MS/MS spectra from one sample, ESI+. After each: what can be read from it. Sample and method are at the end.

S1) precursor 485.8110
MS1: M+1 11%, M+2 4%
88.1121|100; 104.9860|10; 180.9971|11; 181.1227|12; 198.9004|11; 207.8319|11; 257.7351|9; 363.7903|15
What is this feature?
Reads as inorganic or metal-containing ion. This scan alone may not settle the call. Estimated probability 0.78. RT = 3.2 min Collision energy 21.

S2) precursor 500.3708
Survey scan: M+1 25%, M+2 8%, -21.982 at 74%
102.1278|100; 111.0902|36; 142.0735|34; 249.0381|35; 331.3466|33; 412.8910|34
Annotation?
Tentative composition C29H51NNaO4+. This ion alone may not settle the call. RT = 3.2 min Collision energy 21.

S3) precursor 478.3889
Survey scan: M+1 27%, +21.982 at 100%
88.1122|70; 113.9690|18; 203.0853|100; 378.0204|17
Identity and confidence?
Tentative composition C29H52NO4+. RT = 3.3 min Collision energy 21.

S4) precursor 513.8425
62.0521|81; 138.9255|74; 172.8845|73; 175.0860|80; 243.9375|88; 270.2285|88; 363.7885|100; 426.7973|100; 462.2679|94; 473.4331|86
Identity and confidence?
Reads as inorganic or metal-containing ion. This scan alone may not settle the call. Estimated probability 0.78. RT = 3.3 min Collision energy 21.

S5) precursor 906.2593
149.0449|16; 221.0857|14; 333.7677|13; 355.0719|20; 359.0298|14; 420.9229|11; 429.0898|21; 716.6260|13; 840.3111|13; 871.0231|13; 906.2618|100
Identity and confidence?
Reads as siloxane background ion. This scan alone may not settle the call. Estimated probability 0.93. RT = 3.3 min Collision energy 21.

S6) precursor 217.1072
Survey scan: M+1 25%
111.0441|7 = C6H7O2+; 137.8553|5; 155.0701|17 = C8H11O3+ loss of C2H6O2; 173.0807|22 = C8H13O4+ loss of C2H4O; 203.0043|6; 217.1064|100 = C10H17O5+ (precursor)
Annotation?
Tentative composition C10H17O5+. This spectrum alone may not be enough to confirm it. Estimated probability 0.78. RT = 3.3 min Collision energy 21.
Ranked candidates: bis(2-hydroxyethyl) hexanedioate, O=C(CCCCC(=O)OCCO)OCCO as [M+H-H2O]+, p=0.10 | Lactone G (AA-DEG), O=C1CCCCC(=O)OCCOCCO1 as [M+H]+, p=0.10 | 6-[2-(2-hydroxyethoxy)ethoxy]-6-oxohexanoic acid, O=C(O)CCCCC(=O)OCCOCCO as [M+H-H2O]+, p=0.07 | none of these, p=0.73

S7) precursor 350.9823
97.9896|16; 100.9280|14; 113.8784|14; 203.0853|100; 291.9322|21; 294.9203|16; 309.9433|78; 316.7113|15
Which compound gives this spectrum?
Reads as inorganic or metal-containing ion. This scan alone may not settle the call. Estimated probability 0.78. RT = 3.3 min Collision energy 21.

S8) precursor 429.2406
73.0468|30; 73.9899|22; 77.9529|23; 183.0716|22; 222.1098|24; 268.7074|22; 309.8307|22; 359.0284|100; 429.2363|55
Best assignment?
Reads as siloxane background ion. This scan alone may not settle the call. Estimated probability 0.93. The spectrum may be mixed. RT = 3.3 min Collision energy 21.

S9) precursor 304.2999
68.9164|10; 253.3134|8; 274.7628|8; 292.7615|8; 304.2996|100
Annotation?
Tentative composition C21H38N+. RT = 3.3 min Collision energy 21.

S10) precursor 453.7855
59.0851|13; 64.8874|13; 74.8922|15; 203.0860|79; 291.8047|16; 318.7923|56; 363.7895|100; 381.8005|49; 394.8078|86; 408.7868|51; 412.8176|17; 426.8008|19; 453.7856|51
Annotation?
Reads as inorganic or metal-containing ion. Estimated probability 0.80. RT = 3.3 min Collision energy 21.

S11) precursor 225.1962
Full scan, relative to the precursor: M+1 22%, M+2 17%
77.0834|2; 100.1121|5 = C6H14N+; 102.1276|10 = C6H16N+; 104.0372|2; 108.8704|2; 151.8121|2; 178.9716|2; 225.1962|100 = C13H25N2O+ (precursor)
Best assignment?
Tentatively Dicyclohexylurea, O=C(NC1CCCCC1)NC1CCCCC1 (C13H24N2O, [M+H]+). Estimated probability 0.53. RT = 3.3 min Collision energy 21.
Ranked candidates for C13H24N2O [M+H]+: Dicyclohexylurea, O=C(NC1CCCCC1)NC1CCCCC1, p=0.53 | none of these, p=0.47

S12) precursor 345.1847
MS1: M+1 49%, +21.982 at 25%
61.0137|13; 78.0208|11; 131.0857|60 = C10H11+; 223.1117|18 = C16H15O+; 233.1326|17 = C18H17+; 236.9840|11; 251.1429|36 = C18H19O+ loss of C6H6O; 260.2345|11; 267.1375|13 = C18H19O2+ loss of C6H6; 345.1858|100 = C24H25O2+ (precursor)
Which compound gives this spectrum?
Tentative composition C24H25O2+. Estimated probability 0.76. RT = 3.3 min Collision energy 21.

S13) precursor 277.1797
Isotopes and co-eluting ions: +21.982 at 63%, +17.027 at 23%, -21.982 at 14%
86.9893|5; 129.0876|4; 196.2163|4; 221.1166|6 = C13H17O3+ loss of C4H8; 235.1688|8 = C15H23O2+ loss of C2H2O; 277.1800|100 = C17H25O3+ (precursor)
What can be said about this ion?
Tentative composition C17H25O3+. Estimated probability 0.90. RT = 3.3 min Collision energy 21.
Ranked candidates for C17H24O3 [M+H]+: COc1c2c(cc3c1OC(C)(C)CC3)OC(C)(C)CC2, p=0.08 | COc1cc(CC=C(C)C)c(O)c2c1CCC(C)(C)O2, p=0.04 | none of these, p=0.88

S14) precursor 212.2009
83.0859|5 = C6H11+; 98.9842|5; 140.1431|29 = C9H18N+ loss of C4H8O; 212.2009|100 = C13H26NO+ (precursor)
What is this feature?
Likely formula C13H25NO ([M+H]+, ion C13H26NO+). Estimated probability 0.89. RT = 3.3 min Collision energy 21.

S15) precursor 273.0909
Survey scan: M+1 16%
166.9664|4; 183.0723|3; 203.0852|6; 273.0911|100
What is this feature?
Tentative composition C19H13O2+. This scan alone may not settle the call. RT = 3.3 min Collision energy 21.

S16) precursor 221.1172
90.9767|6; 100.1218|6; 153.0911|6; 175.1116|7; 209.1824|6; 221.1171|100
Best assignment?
Tentative composition C13H17O3+. RT = 3.3 min Collision energy 21.

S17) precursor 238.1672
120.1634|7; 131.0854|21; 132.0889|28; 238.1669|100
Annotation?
Ion formula C18H21+; adduct and structure open. What was isolated is the M+1 isotope of that ion. RT = 3.3 min Collision energy 21.

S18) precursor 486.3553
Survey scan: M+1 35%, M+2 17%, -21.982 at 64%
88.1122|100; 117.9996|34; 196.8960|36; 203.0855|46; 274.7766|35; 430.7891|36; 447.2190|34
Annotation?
Tentative composition C28H49NNaO4+. This ion alone may not settle the call. Much of the strong signal is not assigned to this ion. RT = 3.3 min Collision energy 21.

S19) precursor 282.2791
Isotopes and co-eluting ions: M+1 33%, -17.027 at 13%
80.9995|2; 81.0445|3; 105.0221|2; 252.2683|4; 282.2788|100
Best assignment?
Ion formula C18H36NO+; adduct and structure open. RT = 3.3 min Collision energy 21.

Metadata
Organism: Homo sapiens; human cytomegalovirus
Mass spectrometer: Thermo Orbitrap Exploris 240
Study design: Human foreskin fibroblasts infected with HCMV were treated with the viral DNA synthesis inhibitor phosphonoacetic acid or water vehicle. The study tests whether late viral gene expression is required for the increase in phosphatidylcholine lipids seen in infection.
Treatment: HCMV infection with vehicle (water)
Strain: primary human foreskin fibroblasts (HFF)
Method: positive mode, reversed phase C18
Time: 72 hours post infection
Material: cultured primary fibroblast cells
Project: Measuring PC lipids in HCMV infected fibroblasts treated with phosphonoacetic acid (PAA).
